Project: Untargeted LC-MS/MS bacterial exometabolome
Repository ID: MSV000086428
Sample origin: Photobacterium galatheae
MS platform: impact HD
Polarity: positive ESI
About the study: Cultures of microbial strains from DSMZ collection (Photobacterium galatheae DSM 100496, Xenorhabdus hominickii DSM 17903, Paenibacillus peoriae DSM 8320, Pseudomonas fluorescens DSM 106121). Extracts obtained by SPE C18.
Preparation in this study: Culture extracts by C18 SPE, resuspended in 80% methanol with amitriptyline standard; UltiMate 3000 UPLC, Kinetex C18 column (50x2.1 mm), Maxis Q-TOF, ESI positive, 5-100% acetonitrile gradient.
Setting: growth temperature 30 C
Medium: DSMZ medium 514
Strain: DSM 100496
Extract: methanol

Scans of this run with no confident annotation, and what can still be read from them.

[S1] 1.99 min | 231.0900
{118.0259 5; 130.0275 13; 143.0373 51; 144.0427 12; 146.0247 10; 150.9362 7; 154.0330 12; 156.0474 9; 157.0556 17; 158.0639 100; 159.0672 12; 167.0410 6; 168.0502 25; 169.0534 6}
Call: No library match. Ranked ion formulas (unconfirmed): C8H15N4O2S+ (61% of fragment height).

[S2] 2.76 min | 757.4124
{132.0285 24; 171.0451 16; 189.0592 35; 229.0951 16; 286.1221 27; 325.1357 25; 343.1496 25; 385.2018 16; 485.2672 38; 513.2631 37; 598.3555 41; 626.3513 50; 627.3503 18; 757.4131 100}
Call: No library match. No confident formula.

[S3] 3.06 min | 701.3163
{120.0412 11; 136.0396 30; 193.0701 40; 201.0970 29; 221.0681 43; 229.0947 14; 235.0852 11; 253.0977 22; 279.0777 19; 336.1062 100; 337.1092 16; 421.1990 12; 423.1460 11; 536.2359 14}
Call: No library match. Ranked ion formulas (unconfirmed): C42H42FN4O5+ (96% of fragment height).

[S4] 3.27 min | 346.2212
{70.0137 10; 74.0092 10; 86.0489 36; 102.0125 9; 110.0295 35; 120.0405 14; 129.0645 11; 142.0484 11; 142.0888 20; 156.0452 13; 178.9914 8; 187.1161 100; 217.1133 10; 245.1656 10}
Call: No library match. No confident formula.

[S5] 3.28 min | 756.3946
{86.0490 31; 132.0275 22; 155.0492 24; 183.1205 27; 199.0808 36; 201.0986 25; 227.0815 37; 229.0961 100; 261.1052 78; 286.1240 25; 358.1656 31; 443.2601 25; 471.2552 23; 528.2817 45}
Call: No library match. No confident formula.

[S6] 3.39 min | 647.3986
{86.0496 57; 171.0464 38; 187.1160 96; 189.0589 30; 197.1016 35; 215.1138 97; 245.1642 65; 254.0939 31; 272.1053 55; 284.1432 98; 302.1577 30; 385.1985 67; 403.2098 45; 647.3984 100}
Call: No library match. No confident formula.

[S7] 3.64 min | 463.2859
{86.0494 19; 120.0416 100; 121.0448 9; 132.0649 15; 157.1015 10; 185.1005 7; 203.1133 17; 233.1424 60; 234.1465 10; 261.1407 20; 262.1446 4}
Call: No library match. No confident formula. Low-mass fragments fit 157.1015 C12H13+, 132.0649 C5H10NO3+.

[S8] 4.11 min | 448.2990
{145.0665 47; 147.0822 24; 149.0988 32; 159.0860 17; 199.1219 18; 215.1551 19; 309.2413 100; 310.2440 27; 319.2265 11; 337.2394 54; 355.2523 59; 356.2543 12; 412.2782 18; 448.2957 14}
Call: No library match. No confident formula. Mass differences fit 2 H2O to 412.2782.

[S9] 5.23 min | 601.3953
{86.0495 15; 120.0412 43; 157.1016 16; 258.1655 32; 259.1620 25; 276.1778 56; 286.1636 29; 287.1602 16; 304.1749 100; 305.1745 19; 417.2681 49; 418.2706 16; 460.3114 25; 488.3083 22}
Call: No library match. No confident formula. Low-mass fragments fit 157.1016 C12H13+.

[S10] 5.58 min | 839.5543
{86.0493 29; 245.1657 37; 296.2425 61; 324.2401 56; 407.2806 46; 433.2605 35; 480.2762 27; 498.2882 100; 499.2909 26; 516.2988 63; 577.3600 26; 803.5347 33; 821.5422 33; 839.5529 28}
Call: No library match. No confident formula. Mass differences fit H2O to 821.5422, 2 H2O to 803.5347.
